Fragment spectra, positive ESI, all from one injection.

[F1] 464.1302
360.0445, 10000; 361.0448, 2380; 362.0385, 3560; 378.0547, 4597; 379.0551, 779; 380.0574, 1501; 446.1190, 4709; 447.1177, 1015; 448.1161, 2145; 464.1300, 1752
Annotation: Composition C23H24ClFNO6+; not identified further. Class: Quinolines and derivatives. Estimated probability 0.96. RT 5.3 min.

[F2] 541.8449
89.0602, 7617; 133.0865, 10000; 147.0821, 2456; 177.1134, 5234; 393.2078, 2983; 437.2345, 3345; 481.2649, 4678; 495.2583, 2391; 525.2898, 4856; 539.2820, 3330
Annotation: Fragments with one fitting formula: 89.0602 C4H9O2+. RT 6.2 min.

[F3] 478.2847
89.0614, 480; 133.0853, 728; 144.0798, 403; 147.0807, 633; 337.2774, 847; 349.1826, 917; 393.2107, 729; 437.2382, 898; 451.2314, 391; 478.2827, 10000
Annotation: No confident match or formula. RT 6.2 min.

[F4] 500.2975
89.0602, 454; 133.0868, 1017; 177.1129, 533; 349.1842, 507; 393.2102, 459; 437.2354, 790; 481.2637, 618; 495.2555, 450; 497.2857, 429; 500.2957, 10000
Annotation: Fragments with one fitting formula: 89.0602 C4H9O2+. RT 6.1 min.

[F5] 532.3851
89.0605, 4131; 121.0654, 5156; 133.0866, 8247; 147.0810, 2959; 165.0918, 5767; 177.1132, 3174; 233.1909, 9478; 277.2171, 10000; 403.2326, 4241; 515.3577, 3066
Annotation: Likely CC(C)(C)CC(C)(C)c1ccc(OCCOCCOCCOCCOCCOCCOCCO)cc1 (C28H50O8, [M+NH4]+). Class: Benzene and substituted derivatives. Estimated probability 0.76. RT 6.6 min.
Candidates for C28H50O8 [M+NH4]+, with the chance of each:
- CC(C)(C)CC(C)(C)c1ccc(OCCOCCOCCOCCOCCOCCOCCO)cc1, p=0.76
- other, p=0.24

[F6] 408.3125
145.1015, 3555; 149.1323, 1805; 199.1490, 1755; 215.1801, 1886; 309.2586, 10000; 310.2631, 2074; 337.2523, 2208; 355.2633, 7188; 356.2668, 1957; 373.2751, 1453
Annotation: Mass differences fit H2O + NH3 to 373.2751. [M+NH4]+ of C24H38O4; best candidate, uncertain: 12-Ketolithocholic acid, CC(CCC(=O)O)C1CCC2C3CCC4CC(O)CCC4(C)C3CC(=O)C12C. Class: Steroids and steroid derivatives. Estimated probability 0.57. RT 5.6 min.
Candidates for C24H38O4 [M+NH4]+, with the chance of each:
- 12-Ketolithocholic acid, CC(CCC(=O)O)C1CCC2C3CCC4CC(O)CCC4(C)C3CC(=O)C12C, p=0.57
- 7beta-Hydroxy-12-oxo-5beta-cholan-24-oic Acid, CC(CCC(=O)O)C1CCC2C3C(O)CC4CCCCC4(C)C3CC(=O)C12C, p=0.07
- 3a,7k-chenodeoxy-cholic-acid, CC(CCC(=O)O)C1CCC2C3C(=O)CC4CC(O)CCC4(C)C3CCC12C, p=0.06
- other, p=0.30

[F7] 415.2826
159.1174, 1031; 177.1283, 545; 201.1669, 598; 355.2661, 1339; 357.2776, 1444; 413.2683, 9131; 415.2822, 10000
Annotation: Composition C24H40NaO4+; not identified further. RT 5.9 min.

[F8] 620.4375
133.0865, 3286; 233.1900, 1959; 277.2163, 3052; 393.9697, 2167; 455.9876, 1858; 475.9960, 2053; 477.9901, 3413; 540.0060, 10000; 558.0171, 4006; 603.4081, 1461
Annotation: Composition C32H62NO10+; not identified further. A better scan would help confirm this. Much of the strong signal is not assigned to this ion. RT 6.7 min.

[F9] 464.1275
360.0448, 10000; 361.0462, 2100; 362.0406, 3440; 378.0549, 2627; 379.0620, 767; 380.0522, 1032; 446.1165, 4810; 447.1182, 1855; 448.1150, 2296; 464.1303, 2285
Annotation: Tentatively COc1cc2c(cc1C(O)c1cccc(Cl)c1F)c(=O)c(C(=O)O)cn2C(CO)C(C)C or a related isomer (C23H23ClFNO6, [M+H]+). Class: Quinolines and derivatives. Estimated probability 0.50. RT 5.4 min.
Candidates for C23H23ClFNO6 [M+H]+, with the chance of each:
- COc1cc2c(cc1C(O)c1cccc(Cl)c1F)c(=O)c(C(=O)O)cn2C(CO)C(C)C, p=0.30
- COc1cc2c(cc1Cc1ccc(O)c(Cl)c1F)c(=O)c(C(=O)O)cn2C(CO)C(C)C, p=0.22
- COc1cc2c(cc1Cc1cccc(Cl)c1F)c(O)c(C(=O)O)c(=O)n2C(CO)C(C)C, p=0.04
- other, p=0.44

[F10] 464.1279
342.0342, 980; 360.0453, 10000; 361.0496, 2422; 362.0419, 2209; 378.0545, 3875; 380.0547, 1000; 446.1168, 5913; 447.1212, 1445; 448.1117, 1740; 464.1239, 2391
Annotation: Tentatively COc1cc2c(cc1C(O)c1cccc(Cl)c1F)c(=O)c(C(=O)O)cn2C(CO)C(C)C or a related isomer (C23H23ClFNO6, [M+H]+). Class: Quinolines and derivatives. Estimated probability 0.50. RT 5.3 min.
Candidates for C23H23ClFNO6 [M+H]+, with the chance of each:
- COc1cc2c(cc1C(O)c1cccc(Cl)c1F)c(=O)c(C(=O)O)cn2C(CO)C(C)C, p=0.30
- COc1cc2c(cc1Cc1ccc(O)c(Cl)c1F)c(=O)c(C(=O)O)cn2C(CO)C(C)C, p=0.22
- COc1cc2c(cc1Cc1cccc(Cl)c1F)c(O)c(C(=O)O)c(=O)n2C(CO)C(C)C, p=0.04
- other, p=0.44

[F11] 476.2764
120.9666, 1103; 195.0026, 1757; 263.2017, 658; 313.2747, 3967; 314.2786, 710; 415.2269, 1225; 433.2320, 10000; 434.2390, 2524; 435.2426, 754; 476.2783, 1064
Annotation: Composition C21H44NNaO7P+; not identified further. Another ion of the same compound would help confirm this. RT 6.4 min.

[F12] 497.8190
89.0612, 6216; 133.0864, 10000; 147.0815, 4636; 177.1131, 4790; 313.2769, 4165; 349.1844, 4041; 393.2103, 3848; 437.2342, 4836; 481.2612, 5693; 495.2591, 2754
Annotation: No confident match or formula. RT 6.2 min.

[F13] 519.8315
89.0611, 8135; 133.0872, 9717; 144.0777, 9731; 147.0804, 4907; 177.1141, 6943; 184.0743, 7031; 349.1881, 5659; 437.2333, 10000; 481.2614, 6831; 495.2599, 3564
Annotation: Fragments with one fitting formula: 133.0872 C6H13O3+, 89.0611 C4H9O2+. RT 6.2 min.

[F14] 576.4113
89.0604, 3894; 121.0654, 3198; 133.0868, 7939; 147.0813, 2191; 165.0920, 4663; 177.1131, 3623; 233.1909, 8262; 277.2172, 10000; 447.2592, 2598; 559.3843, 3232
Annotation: [M+NH4]+ of C30H54O9; best candidate, uncertain: Anapoe-X-114, CC(C)(C)CC(C)(C)c1ccc(OCCOCCOCCOCCOCCOCCOCCOCCO)cc1. Class: Benzene and substituted derivatives. Estimated probability 0.59. RT 6.6 min.
Candidates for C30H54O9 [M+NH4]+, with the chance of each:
- Anapoe-X-114, CC(C)(C)CC(C)(C)c1ccc(OCCOCCOCCOCCOCCOCCOCCOCCO)cc1, p=0.59
- other, p=0.41

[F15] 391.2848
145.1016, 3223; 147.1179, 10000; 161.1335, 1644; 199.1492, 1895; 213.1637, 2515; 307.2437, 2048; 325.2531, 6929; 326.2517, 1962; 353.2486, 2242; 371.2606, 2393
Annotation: [M+H]+ of C24H38O4; probably 12-Ketolithocholic acid, CC(CCC(=O)O)C1CCC2C3CCC4CC(O)CCC4(C)C3CC(=O)C12C or a near isomer. Class: Steroids and steroid derivatives. Estimated probability 0.87. RT 5.7 min.
Candidates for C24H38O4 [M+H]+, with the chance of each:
- 12-Ketolithocholic acid, CC(CCC(=O)O)C1CCC2C3CCC4CC(O)CCC4(C)C3CC(=O)C12C, p=0.50
- 7beta-Hydroxy-12-oxo-5beta-cholan-24-oic Acid, CC(CCC(=O)O)C1CCC2C3C(O)CC4CCCCC4(C)C3CC(=O)C12C, p=0.04
- other, p=0.46

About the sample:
Organism: Homo sapiens
Instrument: maXis
Preparation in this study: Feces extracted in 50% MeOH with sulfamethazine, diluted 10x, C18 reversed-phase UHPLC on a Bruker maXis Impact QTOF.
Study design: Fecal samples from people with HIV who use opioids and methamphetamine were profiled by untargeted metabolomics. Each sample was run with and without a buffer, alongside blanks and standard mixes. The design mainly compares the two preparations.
Extract: 50% methanol
Method: C18 RP-UHPLC, Bruker maXis Impact
Treatment: with buffer
Clinical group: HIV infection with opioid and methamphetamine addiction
Material: feces
Dataset: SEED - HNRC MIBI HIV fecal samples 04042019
